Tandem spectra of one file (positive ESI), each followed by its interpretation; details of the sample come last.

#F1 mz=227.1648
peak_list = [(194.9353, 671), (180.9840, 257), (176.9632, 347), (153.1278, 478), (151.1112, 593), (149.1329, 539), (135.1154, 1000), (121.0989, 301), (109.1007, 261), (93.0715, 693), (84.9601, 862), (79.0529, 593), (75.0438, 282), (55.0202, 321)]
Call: Ion formula C13H23O3+; adduct and structure open. Much of the strong signal is not assigned to this ion. Eluted at 14.0 min.

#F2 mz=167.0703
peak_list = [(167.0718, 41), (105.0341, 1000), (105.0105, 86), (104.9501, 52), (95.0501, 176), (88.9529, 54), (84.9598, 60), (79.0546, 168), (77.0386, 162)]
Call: Likely 2-Hydroxyethyl benzoate, O=C(OCCO)c1ccccc1 (C9H10O3, [M+H]+). Likely class: Benzene and substituted derivatives. Eluted at 14.2 min.
Fragment ions: m/z 77.0386 C6H5+ phenyl; m/z 79.0546 C6H7+ from *c1ccccc1; m/z 95.0501 C6H7O+ (loss of C3H4O2); m/z 105.0341 C7H5O+ benzoyl; m/z 167.0718 C9H11O3+ (precursor)
Candidates for C9H10O3 [M+H]+, with the chance of each: 2-Hydroxyethyl benzoate, O=C(OCCO)c1ccccc1 (74%); not listed (26%)

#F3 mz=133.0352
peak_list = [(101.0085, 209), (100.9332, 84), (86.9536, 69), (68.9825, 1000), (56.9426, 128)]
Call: Probably not a sample metabolite as such: magnesium adduct ion, MgC3H9O4+. Eluted at 14.0 min.

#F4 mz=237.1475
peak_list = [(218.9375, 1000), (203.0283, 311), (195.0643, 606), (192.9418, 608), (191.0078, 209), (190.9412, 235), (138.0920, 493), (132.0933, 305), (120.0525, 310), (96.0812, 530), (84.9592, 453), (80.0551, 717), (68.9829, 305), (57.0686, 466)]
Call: No formula scored well. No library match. Eluted at 14.2 min.

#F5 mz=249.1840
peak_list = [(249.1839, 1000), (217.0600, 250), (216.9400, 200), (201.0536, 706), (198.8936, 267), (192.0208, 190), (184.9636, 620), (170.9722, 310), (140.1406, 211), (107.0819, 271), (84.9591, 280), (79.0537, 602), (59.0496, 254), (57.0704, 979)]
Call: Ion formula C14H26NaO2+; adduct and structure open. This ion alone may not settle the call. Eluted at 13.9 min.

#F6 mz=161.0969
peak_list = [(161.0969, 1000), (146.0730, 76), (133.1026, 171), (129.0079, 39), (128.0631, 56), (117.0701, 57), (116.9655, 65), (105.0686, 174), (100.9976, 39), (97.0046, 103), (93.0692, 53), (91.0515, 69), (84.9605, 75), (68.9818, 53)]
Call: Best ion formula, uncertain: C11H13O+. Eluted at 13.8 min.

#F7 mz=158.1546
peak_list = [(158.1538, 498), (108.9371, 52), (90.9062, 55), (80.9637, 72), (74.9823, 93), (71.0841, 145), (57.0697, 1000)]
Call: Ion formula C9H20NO+; adduct and structure open. This scan alone may not settle the call. Eluted at 13.8 min.
Fragment ions: m/z 57.0697 C4H9+ (loss of C5H11NO); m/z 158.1538 C9H20NO+ (precursor)

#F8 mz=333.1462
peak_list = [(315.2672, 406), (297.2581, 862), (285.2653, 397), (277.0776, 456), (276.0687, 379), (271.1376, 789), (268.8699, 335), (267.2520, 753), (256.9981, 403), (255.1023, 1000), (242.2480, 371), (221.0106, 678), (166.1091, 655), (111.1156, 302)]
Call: No formula scored well. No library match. Eluted at 13.9 min.

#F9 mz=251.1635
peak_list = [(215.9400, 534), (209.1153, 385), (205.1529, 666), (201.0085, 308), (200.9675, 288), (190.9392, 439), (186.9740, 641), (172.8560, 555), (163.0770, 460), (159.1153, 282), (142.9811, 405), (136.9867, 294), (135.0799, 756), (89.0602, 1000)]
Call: Neutral losses: C3H6 to 209.1153. No formula scored well. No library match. Eluted at 14.1 min.

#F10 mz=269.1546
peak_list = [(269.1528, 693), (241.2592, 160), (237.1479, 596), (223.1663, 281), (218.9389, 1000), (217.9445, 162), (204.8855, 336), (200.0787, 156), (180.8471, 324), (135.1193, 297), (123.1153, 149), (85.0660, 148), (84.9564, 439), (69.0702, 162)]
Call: No formula scored well. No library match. Eluted at 14.1 min.

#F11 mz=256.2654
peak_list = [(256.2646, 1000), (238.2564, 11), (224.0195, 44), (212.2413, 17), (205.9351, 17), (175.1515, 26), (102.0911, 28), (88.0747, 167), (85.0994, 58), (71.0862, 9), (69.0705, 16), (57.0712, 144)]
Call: Ion C16H34NO+, likely [M+H]+ of C16H33NO; structure open. Eluted at 13.7 min.

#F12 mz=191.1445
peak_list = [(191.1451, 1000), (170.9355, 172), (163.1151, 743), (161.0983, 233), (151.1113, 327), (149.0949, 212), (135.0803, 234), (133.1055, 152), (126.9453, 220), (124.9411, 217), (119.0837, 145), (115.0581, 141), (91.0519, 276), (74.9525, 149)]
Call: Best ion formula, uncertain: C13H19O+. Much of the strong signal is not assigned to this ion. Eluted at 14.1 min.

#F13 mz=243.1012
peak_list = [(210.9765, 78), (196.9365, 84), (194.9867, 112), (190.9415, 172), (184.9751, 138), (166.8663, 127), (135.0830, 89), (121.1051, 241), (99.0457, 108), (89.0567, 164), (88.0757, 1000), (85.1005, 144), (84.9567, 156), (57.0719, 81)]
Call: Ion formula C13H16NaO3+; adduct and structure open. This ion alone may not settle the call. Much of the strong signal is not assigned to this ion. Eluted at 13.9 min.

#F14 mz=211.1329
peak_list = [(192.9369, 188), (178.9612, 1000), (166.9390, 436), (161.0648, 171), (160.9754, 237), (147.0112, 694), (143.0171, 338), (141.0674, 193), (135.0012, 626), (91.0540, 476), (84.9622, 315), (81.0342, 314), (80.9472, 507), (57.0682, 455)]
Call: No formula scored well. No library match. Eluted at 13.6 min.

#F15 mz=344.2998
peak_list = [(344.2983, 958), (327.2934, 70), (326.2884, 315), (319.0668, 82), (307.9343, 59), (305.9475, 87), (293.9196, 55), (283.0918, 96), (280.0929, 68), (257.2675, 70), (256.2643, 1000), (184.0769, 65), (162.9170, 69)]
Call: Neutral losses: H2O to 326.2884. Candidate ion formulas, none certain: C20H42NOS+, score 0.22. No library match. Eluted at 13.8 min.

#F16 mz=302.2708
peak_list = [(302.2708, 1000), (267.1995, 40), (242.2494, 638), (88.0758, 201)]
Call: Neutral losses: C2H4O2 to 242.2494. Candidate ion formulas, none certain: C17H36NO3+, score 0.91. Top candidate: [M+H]+ of C17H35NO3. If C17H36NO3+: fragments: 242.2494 C15H32NO+, 88.0758 C4H10NO+. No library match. Eluted at 14.0 min.

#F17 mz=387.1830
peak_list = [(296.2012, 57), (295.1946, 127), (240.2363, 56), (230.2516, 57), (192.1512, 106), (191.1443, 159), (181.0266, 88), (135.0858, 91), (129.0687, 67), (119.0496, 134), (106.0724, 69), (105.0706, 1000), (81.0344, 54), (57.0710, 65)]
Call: Tentatively Cc1ccc(C2OC3COC(c4ccc(C)cc4)OC3C(C(O)CO)O2)cc1 (C22H26O6, [M+H]+). This scan alone may not settle the call. Eluted at 13.9 min.
Fragment ions: m/z 57.0710 C4H9+; m/z 81.0344 C5H5O+; m/z 105.0706 C8H9+; m/z 119.0496 C8H7O+; m/z 191.1443 C13H19O+ (loss of C9H8O5); m/z 192.1512 C13H20O+•
Candidates for C22H26O6 [M+H]+, with the chance of each: Cc1ccc(C2OC3COC(c4ccc(C)cc4)OC3C(C(O)CO)O2)cc1 (62%); not listed (38%)

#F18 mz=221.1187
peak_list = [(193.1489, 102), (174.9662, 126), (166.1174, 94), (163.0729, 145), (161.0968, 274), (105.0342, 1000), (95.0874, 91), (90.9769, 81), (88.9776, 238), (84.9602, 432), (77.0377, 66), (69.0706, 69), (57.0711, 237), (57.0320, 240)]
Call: Ion formula C13H17O3+; adduct and structure open. Eluted at 14.1 min.

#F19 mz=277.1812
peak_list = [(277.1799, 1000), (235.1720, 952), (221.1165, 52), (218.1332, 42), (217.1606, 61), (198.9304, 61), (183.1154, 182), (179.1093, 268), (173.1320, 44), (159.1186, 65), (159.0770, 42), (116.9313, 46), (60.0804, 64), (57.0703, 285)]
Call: Best ion formula, uncertain: C17H25O3+. This scan alone may not settle the call. Eluted at 13.8 min.

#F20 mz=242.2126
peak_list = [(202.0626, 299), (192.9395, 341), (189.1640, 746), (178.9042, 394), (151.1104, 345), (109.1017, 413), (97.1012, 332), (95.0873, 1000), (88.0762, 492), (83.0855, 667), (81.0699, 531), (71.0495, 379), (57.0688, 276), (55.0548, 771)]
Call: Ion formula C14H28NO2+; adduct and structure open. Much of the strong signal is not assigned to this ion. Eluted at 14.1 min.

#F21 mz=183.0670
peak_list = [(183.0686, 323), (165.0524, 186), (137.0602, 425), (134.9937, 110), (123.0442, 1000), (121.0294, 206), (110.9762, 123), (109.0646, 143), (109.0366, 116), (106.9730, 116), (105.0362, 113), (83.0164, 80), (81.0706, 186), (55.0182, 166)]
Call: Ion C9H11O4+, likely [M+H]+ of C9H10O4; structure open. Eluted at 13.9 min.
Fragment ions: m/z 55.0182 C3H3O+ (loss of C6H8O3); m/z 81.0706 C6H9+ (loss of C3H2O4); m/z 109.0646 C7H9O+ (loss of C2H2O3); m/z 121.0294 C7H5O2+ (loss of C2H6O2); m/z 123.0442 C7H7O2+ (loss of C2H4O2); m/z 137.0602 C8H9O2+ (loss of CH2O2)

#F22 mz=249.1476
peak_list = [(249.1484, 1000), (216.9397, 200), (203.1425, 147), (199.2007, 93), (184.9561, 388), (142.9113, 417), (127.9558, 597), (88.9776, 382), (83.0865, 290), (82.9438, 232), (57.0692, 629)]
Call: Ion formula C13H22NaO3+; adduct and structure open. This ion alone may not settle the call. Eluted at 14.0 min.

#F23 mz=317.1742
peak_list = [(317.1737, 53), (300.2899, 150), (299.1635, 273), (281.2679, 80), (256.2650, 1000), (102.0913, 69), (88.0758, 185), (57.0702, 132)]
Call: Best ion formula, uncertain: C17H26NaO4+. This ion alone may not settle the call. Much of the strong signal is not assigned to this ion. Eluted at 13.8 min.

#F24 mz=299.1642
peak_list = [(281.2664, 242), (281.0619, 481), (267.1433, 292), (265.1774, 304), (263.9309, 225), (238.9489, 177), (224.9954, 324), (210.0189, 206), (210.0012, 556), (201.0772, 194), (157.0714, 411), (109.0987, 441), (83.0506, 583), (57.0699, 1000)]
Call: Ion formula C17H24NaO3+; adduct and structure open. This ion alone may not settle the call. Eluted at 13.9 min.

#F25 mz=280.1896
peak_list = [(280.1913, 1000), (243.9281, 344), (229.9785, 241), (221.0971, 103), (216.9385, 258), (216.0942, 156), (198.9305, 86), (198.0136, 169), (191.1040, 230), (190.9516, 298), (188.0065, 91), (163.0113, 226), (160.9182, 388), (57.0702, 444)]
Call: No formula scored well. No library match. Eluted at 14.0 min.

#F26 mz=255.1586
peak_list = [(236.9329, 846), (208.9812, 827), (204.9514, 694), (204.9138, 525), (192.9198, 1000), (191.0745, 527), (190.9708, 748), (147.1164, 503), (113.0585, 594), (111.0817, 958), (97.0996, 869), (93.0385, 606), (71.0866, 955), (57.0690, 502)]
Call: No formula scored well. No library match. Eluted at 13.6 min.

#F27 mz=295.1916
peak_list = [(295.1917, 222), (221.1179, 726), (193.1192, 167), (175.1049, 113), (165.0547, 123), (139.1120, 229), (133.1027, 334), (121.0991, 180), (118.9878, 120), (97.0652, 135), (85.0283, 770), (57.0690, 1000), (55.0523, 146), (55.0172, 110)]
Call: Ion formula C17H27O4+; adduct and structure open. This scan alone may not settle the call. Eluted at 14.0 min.

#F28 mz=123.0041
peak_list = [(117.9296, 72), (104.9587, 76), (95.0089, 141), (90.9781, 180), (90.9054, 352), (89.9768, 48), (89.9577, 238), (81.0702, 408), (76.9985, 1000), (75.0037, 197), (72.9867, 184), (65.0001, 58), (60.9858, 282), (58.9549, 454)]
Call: Likely inorganic or metal-containing ion. This scan alone may not settle the call. Eluted at 14.0 min.

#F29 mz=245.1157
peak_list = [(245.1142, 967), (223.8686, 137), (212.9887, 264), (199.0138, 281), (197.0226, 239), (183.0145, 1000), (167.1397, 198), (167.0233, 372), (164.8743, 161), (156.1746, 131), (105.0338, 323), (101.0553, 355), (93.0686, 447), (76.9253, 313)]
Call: No formula scored well. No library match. Eluted at 14.1 min.

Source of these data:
Organism: Mus musculus
Acquired on: 6545 Q-TOF LC/MS
Health: ARDS
Latitude and longitude as deposited: 40.00 N, 83.02 W
Treatment: ARDS, LPS
Material: bronchoalveolar lavage fluid
Extract: chloroform-methanol-water (1:3:1)
Study: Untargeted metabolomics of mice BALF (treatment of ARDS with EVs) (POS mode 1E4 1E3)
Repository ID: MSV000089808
